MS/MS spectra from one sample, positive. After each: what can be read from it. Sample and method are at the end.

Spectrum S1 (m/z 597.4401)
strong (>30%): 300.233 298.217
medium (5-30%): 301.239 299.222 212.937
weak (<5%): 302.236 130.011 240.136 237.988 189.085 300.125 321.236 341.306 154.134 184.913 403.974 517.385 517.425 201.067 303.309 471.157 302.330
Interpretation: Tentative composition C40H57N2O2+. (p = 0.59). tR 424 s.
Peaks:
  300.233 = C20H30NO+
  298.217 = C20H28NO+
Possible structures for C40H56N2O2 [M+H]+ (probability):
  38% CC1CC(=O)C=C2CCC3C4CCC(=NN=C5CCC6C7CCC8=CC(=O)CC(C)C8(C)C7CCC56C)C4(C)CCC3C21C
  10% CCCCc1cc(C23CC4CC(C2)CC(C25CC6CC(CCCC)(CC(c7ccc(O)c(N)c7)(C6)C2)C5)(C4)C3)cc(N)c1O
  3% CCCCC12CC3CC(c4ccc(O)c(N)c4)(C1)CC(C14CC5CC(CCCC)(CC(c6ccc(O)c(N)c6)(C5)C1)C4)(C3)C2
  49% other

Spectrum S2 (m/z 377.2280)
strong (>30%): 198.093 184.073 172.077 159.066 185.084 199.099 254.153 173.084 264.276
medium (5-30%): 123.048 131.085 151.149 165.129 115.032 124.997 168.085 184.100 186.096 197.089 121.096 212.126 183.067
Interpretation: Small ions: 165.129 C11H17O+, 151.149 C11H19+, 121.096 C4H13N2O2+. No confident formula. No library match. tR 528 s.

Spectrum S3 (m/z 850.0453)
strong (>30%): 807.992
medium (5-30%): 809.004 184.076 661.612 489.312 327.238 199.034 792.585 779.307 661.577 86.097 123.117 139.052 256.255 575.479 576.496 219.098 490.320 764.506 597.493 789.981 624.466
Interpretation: Small ions: 123.117 C9H15+, 86.097 C5H12N+. No confident formula. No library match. tR 546 s.

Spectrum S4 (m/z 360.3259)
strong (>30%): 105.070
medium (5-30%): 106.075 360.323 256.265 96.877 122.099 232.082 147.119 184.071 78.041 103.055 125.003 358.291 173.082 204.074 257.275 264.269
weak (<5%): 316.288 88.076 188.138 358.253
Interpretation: [M+H]+ of C24H41NO; a weak lead is C16 0 N-Acyl 2-phenylethylamine, CCCCCCCCCCCCCCCC(=O)NCCc1ccccc1 or something close to it. A better scan would help confirm this. (p = 0.53). tR 568 s.
Peaks:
  360.323 = precursor
  264.269 = C18H34N+
  256.265 = C16H34NO+
  105.070 = C8H9+
  103.055 = C8H7+
  88.076 = C4H10NO+
Possible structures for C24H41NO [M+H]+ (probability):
  12% C16 0 N-Acyl 2-phenylethylamine, CCCCCCCCCCCCCCCC(=O)NCCc1ccccc1
  6% N-[(4-methylphenyl)methyl]hexadecanamide, CCCCCCCCCCCCCCCC(=O)NCc1ccc(C)cc1
  82% other

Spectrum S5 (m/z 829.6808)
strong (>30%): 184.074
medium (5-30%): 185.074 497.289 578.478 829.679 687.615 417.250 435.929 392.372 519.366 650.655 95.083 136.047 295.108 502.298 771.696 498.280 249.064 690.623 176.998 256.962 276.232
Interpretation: Tentative composition C47H94N2O7P+. (p = 0.64). tR 505 s.
Peaks:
  829.679 = precursor
  650.655 = C46H84N+
  417.250 = C20H38N2O5P+
  276.232 = C18H30NO+
  184.074 = C5H15NO4P+

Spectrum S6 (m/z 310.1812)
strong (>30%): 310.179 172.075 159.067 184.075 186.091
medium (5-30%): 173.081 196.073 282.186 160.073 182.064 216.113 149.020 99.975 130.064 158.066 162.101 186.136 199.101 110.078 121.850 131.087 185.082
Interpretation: Neutral losses: CO to 282.186. Candidate ion formulas, none certain: C20H24NO2+ 0.92. Assuming C20H24NO2+: main product ions: 282.186 C19H24NO+, 186.091 C12H12NO+, 184.075 C12H10NO+, 172.075 C11H10NO+, 130.064 C9H8N+. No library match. tR 351 s.

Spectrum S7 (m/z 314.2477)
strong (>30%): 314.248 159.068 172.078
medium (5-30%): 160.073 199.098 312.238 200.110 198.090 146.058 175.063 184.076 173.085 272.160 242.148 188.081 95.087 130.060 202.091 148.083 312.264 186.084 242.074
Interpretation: Tentative composition C21H32NO+. tR 440 s.

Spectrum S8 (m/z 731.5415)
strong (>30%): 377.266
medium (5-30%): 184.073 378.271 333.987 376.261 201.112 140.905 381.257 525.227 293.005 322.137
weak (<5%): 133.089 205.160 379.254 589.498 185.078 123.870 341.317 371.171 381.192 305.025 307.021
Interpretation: Tentative composition C42H76NaO8+. A better scan would help confirm this. (p = 0.90). tR 483 s.
Peaks:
  371.171 = C18H27O8+
  205.160 = C14H21O+
  201.112 = C10H17O4+

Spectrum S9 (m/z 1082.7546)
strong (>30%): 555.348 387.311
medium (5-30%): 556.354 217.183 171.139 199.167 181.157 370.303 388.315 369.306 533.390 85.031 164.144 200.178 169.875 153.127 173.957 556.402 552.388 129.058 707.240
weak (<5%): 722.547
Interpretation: Ion formula C56H108NO18+; adduct and structure open. This ion alone may not settle the call. Much of the strong signal is not assigned to this ion. tR 491 s.

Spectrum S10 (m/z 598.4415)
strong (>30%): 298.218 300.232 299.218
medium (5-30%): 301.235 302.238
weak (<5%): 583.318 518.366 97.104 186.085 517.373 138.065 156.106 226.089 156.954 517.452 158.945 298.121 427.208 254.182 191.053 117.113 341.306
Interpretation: Tentative composition C40H57N2O2+. The selected precursor is its M+1 isotope peak. (p = 0.59). tR 423 s.

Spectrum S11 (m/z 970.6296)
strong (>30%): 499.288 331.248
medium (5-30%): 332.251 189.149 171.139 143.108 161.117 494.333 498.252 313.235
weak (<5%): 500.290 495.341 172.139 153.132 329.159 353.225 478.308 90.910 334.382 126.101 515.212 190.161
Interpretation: Tentative composition C48H92NO18+. This ion alone may not settle the call. (p = 0.73). tR 404 s.
Peaks:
  494.333 = C24H48NO9+
  331.248 = C18H35O5+
  189.149 = C10H21O3+
  171.139 = C10H19O2+
  161.117 = C8H17O3+
  143.108 = C8H15O2+

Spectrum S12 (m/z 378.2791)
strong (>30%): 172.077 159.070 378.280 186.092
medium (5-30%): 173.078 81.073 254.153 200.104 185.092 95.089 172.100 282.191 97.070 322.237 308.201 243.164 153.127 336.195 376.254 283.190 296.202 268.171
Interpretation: Tentative composition C26H36NO+. tR 472 s.

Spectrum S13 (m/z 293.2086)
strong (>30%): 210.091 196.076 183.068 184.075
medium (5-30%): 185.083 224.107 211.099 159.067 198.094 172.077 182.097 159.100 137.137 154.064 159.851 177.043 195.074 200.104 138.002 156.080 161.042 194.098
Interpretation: No confident formula. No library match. tR 412 s.

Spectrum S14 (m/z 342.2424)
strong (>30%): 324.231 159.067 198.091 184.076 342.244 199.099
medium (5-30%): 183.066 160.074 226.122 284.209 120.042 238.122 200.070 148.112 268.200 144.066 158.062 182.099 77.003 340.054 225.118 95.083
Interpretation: Neutral losses: H2O to 324.231. No confident formula. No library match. tR 381 s.

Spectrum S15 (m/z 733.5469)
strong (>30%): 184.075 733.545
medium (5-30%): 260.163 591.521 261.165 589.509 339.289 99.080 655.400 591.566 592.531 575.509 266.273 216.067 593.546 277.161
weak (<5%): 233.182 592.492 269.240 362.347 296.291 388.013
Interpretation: Tentative composition C39H78N2O8P+. (p = 0.57). tR 597 s.
Peaks:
  733.545 = precursor
  592.531 = C37H70NO4+
  592.492 = C36H66NO5+
  339.289 = C21H39O3+
  277.161 = C20H21O+
  261.165 = C20H21+
  260.163 = C16H22NO2+
  216.067 = C12H10NO3+
  99.080 = C6H11O+

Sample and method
Species named by the depositors: Homo sapiens
Mass spectrometer: maXis
Preparation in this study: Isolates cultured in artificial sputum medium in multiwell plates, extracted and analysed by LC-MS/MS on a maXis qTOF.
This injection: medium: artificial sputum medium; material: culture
Title: CF Strains ASM Media
